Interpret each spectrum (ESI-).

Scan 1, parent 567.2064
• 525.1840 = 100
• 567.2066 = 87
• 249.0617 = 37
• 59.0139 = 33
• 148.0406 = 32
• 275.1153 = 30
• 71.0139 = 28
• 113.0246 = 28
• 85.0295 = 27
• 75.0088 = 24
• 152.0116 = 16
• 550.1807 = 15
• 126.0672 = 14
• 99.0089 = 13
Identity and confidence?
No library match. Candidate ion formulas, none certain: C23H31N6O11- 0.69. Top candidate: [M-H]- of C23H32N6O11. Assuming C23H31N6O11-: assigned ions: 550.1807 C23H28N5O11-, 525.1840 C22H29N4O11-, 275.1153 C13H15N4O3-, 249.0617 C9H13O8-, 148.0406 C8H6NO2-, 126.0672 C5H8N3O-, 113.0246 C5H5O3-, 99.0089 C4H3O3-, 85.0295 C4H5O2-, 75.0088 C2H3O3-, 71.0139 C3H3O2-, 59.0139 C2H3O2-. Mass differences fit NH3 to 550.1807. Collision energy 27.5.

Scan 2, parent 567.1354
• 152.0116 = 100 = C7H4O4-•
• 567.1355 = 85 = C25H27O15- (precursor)
• 108.0218 = 58 = C6H4O2-•
• 137.0246 = 24 = C7H5O3-
• 429.1042 = 20 = C18H21O12-
• 447.1148 = 18 = C18H23O13-
• 93.0347 = 16 = C6H5O-
• 109.0299 = 9 = C6H5O2-
• 153.0188 = 5 = C7H5O4-
• 163.0403 = 4 = C9H7O3-
• 71.0138 = 3
• 59.0138 = 3
• 85.0296 = 3
• 113.0247 = 2
Identity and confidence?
[M-H]- of C25H28O15; a weak lead is O=C(OCC1(O)COC(OC2C(Oc3ccc(O)c(C(=O)O)c3)OC(CO)C(O)C2O)C1O)c1ccc(O)cc1 or something close to it. (p = 0.53). Collision energy 27.5.
Chance of each structure for C25H28O15 [M-H]-: O=C(OCC1(O)COC(OC2C(Oc3ccc(O)c(C(=O)O)c3)OC(CO)C(O)C2O)C1O)c1ccc(O)cc1 (0.53); other (0.47)

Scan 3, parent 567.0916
• 283.0614 = 100 = C16H11O5-
• 59.0139 = 90 = C2H3O2-
• 71.0139 = 45 = C3H3O2-
• 195.0513 = 35 = C6H11O7-
• 85.0295 = 26 = C4H5O2-
• 61.9883 = 26
• 101.0245 = 25 = C4H5O3-
• 177.0401 = 23 = C6H9O6-
• 175.0404 = 21 = C10H7O3-
• 75.0089 = 20 = C2H3O3-
• 134.0374 = 19 = C8H6O2-•
• 96.9603 = 18
• 506.3415 = 17
• 87.0089 = 16 = C3H3O3-
What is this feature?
Best ion formula, uncertain: C25H24ClO13-. (p = 0.59). Collision energy 27.5.

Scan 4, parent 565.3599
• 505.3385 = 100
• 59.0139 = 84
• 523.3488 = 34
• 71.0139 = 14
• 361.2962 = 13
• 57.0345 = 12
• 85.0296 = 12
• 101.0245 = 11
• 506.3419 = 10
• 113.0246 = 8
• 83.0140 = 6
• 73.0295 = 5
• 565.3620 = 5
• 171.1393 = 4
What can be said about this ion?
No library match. Candidate ion formulas, none certain: C28H53O11- 0.90. Assuming C28H53O11-: fragments: 523.3488 C26H51O10-, 505.3385 C26H49O9-, 361.2962 C20H41O5-, 171.1393 C10H19O2-, 113.0246 C5H5O3-, 101.0245 C4H5O3-, 85.0296 C4H5O2-, 83.0140 C4H3O2-, 73.0295 C3H5O2-, 71.0139 C3H3O2-, 59.0139 C2H3O2-, 57.0345 C3H5O-. Mass differences fit C2H2O to 523.3488, C2H4O2 to 505.3385. Collision energy 27.5.

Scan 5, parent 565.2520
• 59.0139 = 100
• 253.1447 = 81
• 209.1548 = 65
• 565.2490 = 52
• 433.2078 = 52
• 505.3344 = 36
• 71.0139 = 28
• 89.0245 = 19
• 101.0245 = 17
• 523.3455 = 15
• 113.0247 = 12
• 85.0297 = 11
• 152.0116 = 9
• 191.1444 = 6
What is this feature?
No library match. Candidate ion formulas, none certain: C25H41O14- 0.28. Fragments with one fitting formula: 113.0247 C5H5O3-, 101.0245 C4H5O3-, 89.0245 C3H5O3-, 85.0297 C4H5O2-, 71.0139 C3H3O2-, 59.0139 C2H3O2-. Collision energy 27.5.

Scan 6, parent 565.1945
• 59.0139 = 100 = C2H3O2-
• 301.1083 = 65 = C17H17O5-
• 505.3330 = 41
• 286.0849 = 24 = C16H14O5-•
• 504.3264 = 21
• 71.0139 = 16 = C3H3O2-
• 101.0245 = 14 = C4H5O3-
• 85.0296 = 11 = C4H5O2-
• 523.3421 = 11
• 113.0247 = 10 = C5H5O3-
• 522.3369 = 9
• 136.0169 = 8
• 73.0296 = 7 = C3H5O2-
• 150.0324 = 7
Which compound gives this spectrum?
Best ion formula, uncertain: C27H33O13-. (p = 0.56). Collision energy 27.5.

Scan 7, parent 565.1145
• 109.0297 = 100 = C6H5O2-
• 565.1144 = 72 = C32H21O10- (precursor)
• 135.0091 = 21
• 455.0779 = 19 = C26H15O8-
• 440.0552 = 18
• 414.0745 = 17 = C24H14O7-•
• 269.0457 = 16 = C15H9O5-
• 153.0196 = 13 = C7H5O4-
• 91.0190 = 13
• 297.0401 = 13 = C16H9O6-
• 441.0616 = 13 = C25H13O8-
• 283.0250 = 11
• 268.0379 = 11 = C15H8O5-•
• 283.0612 = 10 = C16H11O5-
What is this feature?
Best ion formula, uncertain: C32H21O10-. (p = 0.63). Collision energy 27.5.
Chance of each structure for C32H22O10 [M-H]-: Cryptomerin B, COc1ccc(-c2cc(=O)c3c(O)c(Oc4ccc(-c5cc(=O)c6c(O)cc(O)cc6o5)cc4)c(OC)cc3o2)cc1 (0.11); other (0.89)

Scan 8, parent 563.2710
• 329.1397 = 100
• 59.0139 = 95 = C2H3O2-
• 89.0245 = 93 = C3H5O3-
• 149.0457 = 73 = C5H9O5-
• 71.0139 = 50 = C3H3O2-
• 101.0245 = 43 = C4H5O3-
• 284.0326 = 40 = C15H8O6-•
• 160.0530 = 31 = C10H8O2-•
• 175.0765 = 28 = C11H11O2-
• 255.0305 = 27
• 205.1234 = 20 = C13H17O2-
• 73.0296 = 18 = C3H5O2-
• 269.0452 = 17 = C15H9O5-
• 99.0089 = 17 = C4H3O3-
What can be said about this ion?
Ion formula C26H43O13-; adduct and structure open. (p = 0.99). Collision energy 27.5.

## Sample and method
Species named by the depositors: Amorpha fruticosa
Acquired on: Q Exactive
Dataset: Reference metabolome of Amorpha fruticosa, several tissues, redundant spectra removed
